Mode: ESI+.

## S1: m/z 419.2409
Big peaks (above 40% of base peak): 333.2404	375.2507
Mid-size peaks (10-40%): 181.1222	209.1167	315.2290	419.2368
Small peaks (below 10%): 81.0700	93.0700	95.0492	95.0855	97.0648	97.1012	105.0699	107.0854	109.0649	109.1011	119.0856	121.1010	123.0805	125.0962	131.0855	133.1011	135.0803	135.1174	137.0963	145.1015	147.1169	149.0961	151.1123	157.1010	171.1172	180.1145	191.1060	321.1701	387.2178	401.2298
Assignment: Precursor loses CO2 to 375.2507, C3H2O3 to 333.2404. Small ions: 145.1015 C11H13+, 135.0803 C9H11O+, 133.1011 C10H13+, 123.0805 C8H11O+, 109.1011 C8H13+, 109.0649 C7H9O+, 107.0854 C8H11+, 105.0699 C8H9+, 95.0855 C7H11+. Candidate ion formulas, none certain: C22H36NaO6+ 0.10. tR 10.1 min.

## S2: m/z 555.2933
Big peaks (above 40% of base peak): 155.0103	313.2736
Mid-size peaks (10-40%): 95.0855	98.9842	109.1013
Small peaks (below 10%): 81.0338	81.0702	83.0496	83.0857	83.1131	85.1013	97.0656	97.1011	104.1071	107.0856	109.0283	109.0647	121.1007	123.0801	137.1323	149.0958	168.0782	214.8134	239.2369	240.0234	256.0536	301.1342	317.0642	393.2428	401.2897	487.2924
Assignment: Likely the lipid LPI 16:0 (C25H49O12P, [M+H-H2O]+). Confidence 0.81. tR 10.1 min.
Assigned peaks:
- m/z 81.0338 C5H5O+
- m/z 81.0702 C6H9+
- m/z 83.0857 C6H11+
- m/z 85.1013 C6H13+
- m/z 95.0855 C7H11+
- m/z 98.9842 H4O4P+
- m/z 109.1013 C8H13+
- m/z 121.1007 C9H13+
- m/z 149.0958 C10H13O+
- m/z 155.0103 C3H8O5P+
- m/z 239.2369 C16H31O+
- m/z 313.2736 C19H37O3+
- m/z 317.0642 C9H18O10P+

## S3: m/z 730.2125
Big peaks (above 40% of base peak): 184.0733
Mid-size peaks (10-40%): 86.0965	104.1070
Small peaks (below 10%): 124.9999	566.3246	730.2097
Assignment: Small ions: 104.1070 C5H14NO+, 86.0965 C5H12N+. Possible markers: 104.1070 (choline). tR 10.2 min.

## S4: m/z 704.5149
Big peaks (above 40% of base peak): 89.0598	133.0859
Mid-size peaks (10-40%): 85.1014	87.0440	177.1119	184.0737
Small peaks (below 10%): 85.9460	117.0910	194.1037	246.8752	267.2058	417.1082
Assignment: [M+NH4]+ of C34H70O13; a weak lead is CCCCCCCCCCOCCOCCOCCOCCOCCOCCOCCOCCOCCOCCOCCOCCO or something close to it. Confidence 0.51. tR 10.3 min.
Chance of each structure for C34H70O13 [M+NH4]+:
- CCCCCCCCCCOCCOCCOCCOCCOCCOCCOCCOCCOCCOCCOCCOCCO (0.51)
- not listed (0.49)
Assigned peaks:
- m/z 85.1014 C6H13+
- m/z 87.0440 C4H7O2+
- m/z 89.0598 C4H9O2+
- m/z 117.0910 C6H13O2+
- m/z 133.0859 C6H13O3+
- m/z 177.1119 C8H17O4+
- m/z 184.0737 C9H12O4+•

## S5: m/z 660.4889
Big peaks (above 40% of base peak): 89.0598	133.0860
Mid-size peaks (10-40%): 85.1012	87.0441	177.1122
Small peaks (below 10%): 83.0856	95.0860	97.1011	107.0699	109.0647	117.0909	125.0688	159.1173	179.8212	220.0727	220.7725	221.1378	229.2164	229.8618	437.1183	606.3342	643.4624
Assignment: [M+NH4]+ of C32H66O12; a weak lead is CCCCCCCCCCOCCOCCOCCOCCOCCOCCOCCOCCOCCOCCOCCO or something close to it. Confidence 0.58. tR 10.3 min.
Chance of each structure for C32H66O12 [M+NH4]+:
- CCCCCCCCCCOCCOCCOCCOCCOCCOCCOCCOCCOCCOCCOCCO (0.58)
- not listed (0.42)
Assigned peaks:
- m/z 83.0856 C6H11+
- m/z 85.1012 C6H13+
- m/z 87.0441 C4H7O2+
- m/z 89.0598 C4H9O2+
- m/z 117.0909 C6H13O2+
- m/z 133.0860 C6H13O3+
- m/z 177.1122 C8H17O4+
- m/z 229.2164 C14H29O2+
- m/z 643.4624 C32H67O12+ (loss of NH3)

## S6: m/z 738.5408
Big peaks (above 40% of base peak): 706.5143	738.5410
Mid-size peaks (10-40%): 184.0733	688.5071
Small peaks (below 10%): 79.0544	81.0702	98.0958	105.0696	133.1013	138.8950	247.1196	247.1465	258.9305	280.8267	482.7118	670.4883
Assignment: Precursor loses CH4O to 706.5143. Small ions: 133.1013 C10H13+, 105.0696 C8H9+, 81.0702 C6H9+, 79.0544 C6H7+. tR 10.3 min.

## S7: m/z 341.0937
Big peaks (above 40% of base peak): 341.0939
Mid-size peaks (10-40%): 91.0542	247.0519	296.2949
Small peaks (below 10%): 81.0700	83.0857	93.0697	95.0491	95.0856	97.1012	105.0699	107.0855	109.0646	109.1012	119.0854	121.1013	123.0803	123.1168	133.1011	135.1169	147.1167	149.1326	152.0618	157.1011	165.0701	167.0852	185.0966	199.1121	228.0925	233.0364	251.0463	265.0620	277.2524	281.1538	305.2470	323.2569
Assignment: Small ions: 165.0701 C13H9+, 157.1011 C12H13+, 135.1169 C10H15+, 133.1011 C10H13+, 123.1168 C9H15+, 123.0803 C8H11O+, 121.1013 C9H13+, 119.0854 C9H11+, 109.1012 C8H13+, 109.0646 C7H9O+, 107.0855 C8H11+, 105.0699 C8H9+, 97.1012 C7H13+, 95.0856 C7H11+, 95.0491 C6H7O+, 93.0697 C7H9+, 91.0542 C7H7+, 83.0857 C6H11+, 81.0700 C6H9+. Possible markers: 91.0542 (benzyl or tropylium). tR 10.5 min.

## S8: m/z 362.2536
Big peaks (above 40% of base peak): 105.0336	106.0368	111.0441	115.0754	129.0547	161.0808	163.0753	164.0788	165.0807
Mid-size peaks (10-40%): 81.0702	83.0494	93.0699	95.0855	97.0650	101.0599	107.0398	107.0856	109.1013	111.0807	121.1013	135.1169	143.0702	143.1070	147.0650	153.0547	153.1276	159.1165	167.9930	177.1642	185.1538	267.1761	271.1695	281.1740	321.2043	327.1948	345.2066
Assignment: C18H36NO6+; most likely C18H32O6 as [M+NH4]+. No structure assigned. Confidence 0.98. tR 10.5 min.
Assigned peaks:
- m/z 81.0702 C6H9+
- m/z 83.0494 C5H7O+
- m/z 93.0699 C7H9+
- m/z 95.0855 C7H11+
- m/z 97.0650 C6H9O+
- m/z 101.0599 C5H9O2+
- m/z 105.0336 C7H5O+
- m/z 107.0856 C8H11+
- m/z 109.1013 C8H13+
- m/z 111.0441 C6H7O2+
- m/z 111.0807 C7H11O+
- m/z 115.0754 C6H11O2+
- m/z 121.1013 C9H13+
- m/z 129.0547 C6H9O3+
- m/z 135.1169 C10H15+
- m/z 143.0702 C7H11O3+
- m/z 143.1070 C8H15O2+
- m/z 147.0650 C6H11O4+
- m/z 153.0547 C8H9O3+
- m/z 153.1276 C10H17O+
- m/z 159.1165 C12H15+
- m/z 161.0808 C7H13O4+
- m/z 163.0753 C10H11O2+
- m/z 177.1642 C13H21+
- m/z 185.1538 C11H21O2+
- m/z 281.1740 C16H25O4+ (loss of C2H11NO2)

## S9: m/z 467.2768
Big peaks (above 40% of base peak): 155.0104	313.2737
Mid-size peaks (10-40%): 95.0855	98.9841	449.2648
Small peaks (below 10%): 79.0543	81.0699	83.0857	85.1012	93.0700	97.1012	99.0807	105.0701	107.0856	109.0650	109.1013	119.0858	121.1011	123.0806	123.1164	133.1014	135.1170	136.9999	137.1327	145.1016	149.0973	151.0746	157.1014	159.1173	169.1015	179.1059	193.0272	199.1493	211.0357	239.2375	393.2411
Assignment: Ion formula probably C22H44O8P+. Confidence 0.68. tR 10.6 min.
Assigned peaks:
- m/z 81.0699 C6H9+
- m/z 83.0857 C6H11+
- m/z 85.1012 C6H13+
- m/z 95.0855 C7H11+
- m/z 98.9841 H4O4P+
- m/z 109.1013 C8H13+
- m/z 123.1164 C9H15+
- m/z 136.9999 C3H6O4P+
- m/z 155.0104 C3H8O5P+
- m/z 313.2737 C19H37O3+

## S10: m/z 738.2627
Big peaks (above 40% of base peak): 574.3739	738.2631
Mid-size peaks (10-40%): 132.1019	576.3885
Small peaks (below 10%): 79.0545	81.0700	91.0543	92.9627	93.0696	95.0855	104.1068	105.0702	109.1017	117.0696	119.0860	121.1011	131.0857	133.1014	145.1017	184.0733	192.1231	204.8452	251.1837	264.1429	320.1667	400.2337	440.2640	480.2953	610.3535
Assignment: Small ions: 132.1019 C6H14NO2+, 104.1068 C5H14NO+, 95.0855 C7H11+, 91.0543 C7H7+, 81.0700 C6H9+, 79.0545 C6H7+. tR 10.6 min.

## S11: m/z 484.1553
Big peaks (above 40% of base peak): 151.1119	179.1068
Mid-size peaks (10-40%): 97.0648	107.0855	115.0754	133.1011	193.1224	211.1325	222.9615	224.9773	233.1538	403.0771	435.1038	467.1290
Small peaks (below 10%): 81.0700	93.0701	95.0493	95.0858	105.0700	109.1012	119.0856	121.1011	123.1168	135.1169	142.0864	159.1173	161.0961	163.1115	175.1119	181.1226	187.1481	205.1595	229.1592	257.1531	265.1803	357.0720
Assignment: Precursor loses NH3 to 467.1290. Small ions: 163.1115 C11H15O+, 159.1173 C12H15+, 151.1119 C10H15O+, 142.0864 C7H12NO2+, 135.1169 C10H15+, 133.1011 C10H13+, 123.1168 C9H15+, 121.1011 C9H13+, 119.0856 C9H11+, 115.0754 C6H11O2+, 109.1012 C8H13+, 107.0855 C8H11+, 105.0700 C8H9+, 97.0648 C6H9O+, 95.0858 C7H11+, 95.0493 C6H7O+, 93.0701 C7H9+, 81.0700 C6H9+. tR 10.7 min.

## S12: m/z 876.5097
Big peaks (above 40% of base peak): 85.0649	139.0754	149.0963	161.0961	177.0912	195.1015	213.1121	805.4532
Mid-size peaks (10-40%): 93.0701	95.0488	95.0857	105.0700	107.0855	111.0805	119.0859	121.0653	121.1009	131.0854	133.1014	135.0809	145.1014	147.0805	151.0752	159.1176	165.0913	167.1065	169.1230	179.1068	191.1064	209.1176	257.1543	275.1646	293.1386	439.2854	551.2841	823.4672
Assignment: [M+NH4]+ of C47H70O14; a weak lead is CC1=CC(C)CC2(C)CCC(O2)C23CCC(C)(CC(O2)C2OC(C)(CC2=O)C2OC4(CCCC(O4)C(C)C(=O)OC4CC(C5(O)OCCC(C)C5O)OC4C=C1)CCC2O)O3 or something close to it. Confidence 0.51. tR 10.9 min.
Assigned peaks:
- m/z 85.0649 C5H9O+
- m/z 93.0701 C7H9+
- m/z 95.0488 C6H7O+
- m/z 95.0857 C7H11+
- m/z 105.0700 C8H9+
- m/z 107.0855 C8H11+
- m/z 111.0805 C7H11O+
- m/z 119.0859 C9H11+
- m/z 121.0653 C8H9O+
- m/z 121.1009 C9H13+
- m/z 131.0854 C10H11+
- m/z 133.1014 C10H13+
- m/z 135.0809 C9H11O+
- m/z 139.0754 C8H11O2+
- m/z 145.1014 C11H13+
- m/z 147.0805 C10H11O+
- m/z 149.0963 C10H13O+
- m/z 151.0752 C9H11O2+
- m/z 159.1176 C12H15+
- m/z 161.0961 C11H13O+
- m/z 165.0913 C10H13O2+
- m/z 167.1065 C10H15O2+
- m/z 169.1230 C10H17O2+
- m/z 177.0912 C11H13O2+
- m/z 179.1068 C11H15O2+
- m/z 191.1064 C12H15O2+
- m/z 195.1015 C11H15O3+
- m/z 209.1176 C12H17O3+
- m/z 213.1121 C11H17O4+
- m/z 257.1543 C17H21O2+
- m/z 275.1646 C17H23O3+
- m/z 293.1386 C16H21O5+
- m/z 439.2854 C28H39O4+
- m/z 551.2841 C29H43O10+
- m/z 805.4532 C47H65O11+ (loss of H9NO3)

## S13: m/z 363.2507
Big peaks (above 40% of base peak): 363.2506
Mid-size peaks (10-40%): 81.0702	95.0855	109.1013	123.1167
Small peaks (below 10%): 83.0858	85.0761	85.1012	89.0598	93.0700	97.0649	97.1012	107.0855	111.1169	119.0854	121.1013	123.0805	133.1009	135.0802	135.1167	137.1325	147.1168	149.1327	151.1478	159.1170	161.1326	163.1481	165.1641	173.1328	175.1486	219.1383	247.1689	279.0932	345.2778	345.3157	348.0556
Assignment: C20H36NaO4+; most likely C20H36O4 as [M+Na]+. No structure assigned. This ion alone may not settle the call. Confidence 0.73. tR 11.0 min.
Assigned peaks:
- m/z 81.0702 C6H9+
- m/z 83.0858 C6H11+
- m/z 85.1012 C6H13+
- m/z 93.0700 C7H9+
- m/z 95.0855 C7H11+
- m/z 97.0649 C6H9O+
- m/z 97.1012 C7H13+
- m/z 107.0855 C8H11+
- m/z 109.1013 C8H13+
- m/z 111.1169 C8H15+
- m/z 119.0854 C9H11+
- m/z 121.1013 C9H13+
- m/z 123.0805 C8H11O+
- m/z 123.1167 C9H15+
- m/z 133.1009 C10H13+
- m/z 135.0802 C9H11O+
- m/z 135.1167 C10H15+
- m/z 137.1325 C10H17+
- m/z 147.1168 C11H15+
- m/z 149.1327 C11H17+
- m/z 151.1478 C11H19+
- m/z 159.1170 C12H15+
- m/z 161.1326 C12H17+
- m/z 163.1481 C12H19+
- m/z 165.1641 C12H21+
- m/z 173.1328 C13H17+
- m/z 175.1486 C13H19+
- m/z 363.2506 precursor

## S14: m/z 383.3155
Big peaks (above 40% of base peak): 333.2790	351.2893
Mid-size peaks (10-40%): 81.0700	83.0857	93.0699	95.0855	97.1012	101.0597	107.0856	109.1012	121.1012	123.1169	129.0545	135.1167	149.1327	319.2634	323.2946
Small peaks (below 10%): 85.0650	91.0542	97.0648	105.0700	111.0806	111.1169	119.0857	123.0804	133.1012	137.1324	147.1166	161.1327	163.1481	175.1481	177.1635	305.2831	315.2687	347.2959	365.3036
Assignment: The ion is C23H43O4+. This scan alone may not settle the call. Confidence 0.98. tR 11.1 min.
Assigned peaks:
- m/z 81.0700 C6H9+
- m/z 83.0857 C6H11+
- m/z 85.0650 C5H9O+
- m/z 91.0542 C7H7+
- m/z 93.0699 C7H9+
- m/z 95.0855 C7H11+
- m/z 97.0648 C6H9O+
- m/z 97.1012 C7H13+
- m/z 101.0597 C5H9O2+
- m/z 105.0700 C8H9+
- m/z 107.0856 C8H11+
- m/z 109.1012 C8H13+
- m/z 111.0806 C7H11O+
- m/z 111.1169 C8H15+
- m/z 119.0857 C9H11+
- m/z 121.1012 C9H13+
- m/z 123.0804 C8H11O+
- m/z 123.1169 C9H15+
- m/z 129.0545 C6H9O3+
- m/z 133.1012 C10H13+
- m/z 135.1167 C10H15+
- m/z 137.1324 C10H17+
- m/z 147.1166 C11H15+
- m/z 149.1327 C11H17+
- m/z 161.1327 C12H17+
- m/z 163.1481 C12H19+
- m/z 175.1481 C13H19+
- m/z 177.1635 C13H21+
- m/z 305.2831 C21H37O+ (loss of C2H6O3)
- m/z 315.2687 C22H35O+ (loss of CH8O3)
- m/z 319.2634 C21H35O2+ (loss of C2H8O2)
- m/z 323.2946 C21H39O2+ (loss of C2H4O2)
- m/z 333.2790 C22H37O2+ (loss of CH6O2)
- m/z 351.2893 C22H39O3+ (loss of CH4O)

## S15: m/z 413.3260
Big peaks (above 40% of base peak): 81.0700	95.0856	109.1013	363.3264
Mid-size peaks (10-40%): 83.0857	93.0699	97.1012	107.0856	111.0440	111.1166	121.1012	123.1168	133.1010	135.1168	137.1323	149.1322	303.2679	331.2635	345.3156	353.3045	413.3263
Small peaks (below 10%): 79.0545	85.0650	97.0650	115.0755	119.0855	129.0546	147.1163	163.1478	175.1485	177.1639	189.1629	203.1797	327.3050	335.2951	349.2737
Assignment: C24H45O5+; most likely C24H44O5 as [M+H]+. No structure assigned. Confidence 0.73. tR 11.3 min.
Assigned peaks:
- m/z 79.0545 C6H7+
- m/z 81.0700 C6H9+
- m/z 83.0857 C6H11+
- m/z 85.0650 C5H9O+
- m/z 93.0699 C7H9+
- m/z 95.0856 C7H11+
- m/z 97.0650 C6H9O+
- m/z 97.1012 C7H13+
- m/z 107.0856 C8H11+
- m/z 109.1013 C8H13+
- m/z 111.0440 C6H7O2+
- m/z 111.1166 C8H15+
- m/z 115.0755 C6H11O2+
- m/z 119.0855 C9H11+
- m/z 121.1012 C9H13+
- m/z 123.1168 C9H15+
- m/z 129.0546 C6H9O3+
- m/z 133.1010 C10H13+
- m/z 135.1168 C10H15+
- m/z 137.1323 C10H17+
- m/z 147.1163 C11H15+
- m/z 149.1322 C11H17+
- m/z 163.1478 C12H19+
- m/z 175.1485 C13H19+
- m/z 177.1639 C13H21+
- m/z 189.1629 C14H21+
- m/z 203.1797 C15H23+
- m/z 303.2679 C21H35O+
- m/z 331.2635 C22H35O2+ (loss of C2H10O3)
- m/z 335.2951 C22H39O2+ (loss of C2H6O3)
- m/z 349.2737 C22H37O3+ (loss of C2H8O2)
- m/z 353.3045 C22H41O3+ (loss of C2H4O2)
- m/z 413.3263 precursor

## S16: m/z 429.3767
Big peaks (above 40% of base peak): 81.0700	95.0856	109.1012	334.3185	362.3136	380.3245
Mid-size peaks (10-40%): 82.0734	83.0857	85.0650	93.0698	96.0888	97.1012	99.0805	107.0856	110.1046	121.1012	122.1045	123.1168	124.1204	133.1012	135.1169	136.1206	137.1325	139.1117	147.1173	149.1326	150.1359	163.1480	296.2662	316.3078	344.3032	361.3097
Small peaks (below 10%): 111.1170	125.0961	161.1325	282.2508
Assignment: Small ions: 163.1480 C12H19+, 161.1325 C12H17+, 149.1326 C11H17+, 147.1173 C11H15+, 139.1117 C9H15O+, 137.1325 C10H17+, 135.1169 C10H15+, 133.1012 C10H13+, 125.0961 C8H13O+, 123.1168 C9H15+, 121.1012 C9H13+, 111.1170 C8H15+, 109.1012 C8H13+, 107.0856 C8H11+, 99.0805 C6H11O+, 97.1012 C7H13+, 95.0856 C7H11+, 93.0698 C7H9+, 85.0650 C5H9O+, 83.0857 C6H11+, 81.0700 C6H9+. tR 11.3 min.

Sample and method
Source given for the study: environmental samples
Acquired on: Q Exactive
Extract: solid phase extraction (PPL), methanol
Material: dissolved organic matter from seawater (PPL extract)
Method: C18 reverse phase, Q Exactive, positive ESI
Study: Lab ETNP 2017 and 2018
MassIVE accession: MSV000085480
